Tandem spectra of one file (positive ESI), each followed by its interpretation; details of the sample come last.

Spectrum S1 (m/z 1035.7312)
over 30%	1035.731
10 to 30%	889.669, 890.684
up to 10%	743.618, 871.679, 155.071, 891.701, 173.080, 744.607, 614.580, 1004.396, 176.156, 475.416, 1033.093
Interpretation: Mass differences fit C6H10O4 to 889.669. Fragments with one fitting formula: 155.071 C8H11O3+. No formula scored well. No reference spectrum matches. It comes off at 365 s.

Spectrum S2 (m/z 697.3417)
over 30%	697.340 [precursor], 695.364
10 to 30%	637.317 [C31H50NaO12+ (C2H4O2 lost)], 577.298, 638.324 [C31H51NaO12+•], 255.214, 457.254 [C25H38NaO6+], 89.060 [C4H9O2+], 87.044 [C4H7O2+], 133.085
up to 10%	173.133 [C13H17+], 635.333, 397.234 [C23H34NaO4+], 517.285 [C22H45O13+]
Interpretation: Best ion formula, uncertain: C33H54NaO14+. This scan alone may not settle the call. It comes off at 365 s.

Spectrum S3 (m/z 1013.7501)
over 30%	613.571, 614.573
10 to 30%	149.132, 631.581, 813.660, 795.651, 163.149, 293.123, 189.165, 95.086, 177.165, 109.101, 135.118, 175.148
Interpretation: Fragments with one fitting formula: 163.149 C12H19+, 149.132 C11H17+, 109.101 C8H13+, 95.086 C7H11+. No formula scored well. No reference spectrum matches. It comes off at 366 s.

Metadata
Organism or sample type: Homo sapiens
Mass spectrometer: maXis
Study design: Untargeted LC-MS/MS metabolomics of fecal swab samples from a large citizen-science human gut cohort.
Clinical group: unhealthy (not otherwise specified)
Material: feces
Extract: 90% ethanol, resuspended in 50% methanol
Dataset: AmericanGut3K dataset
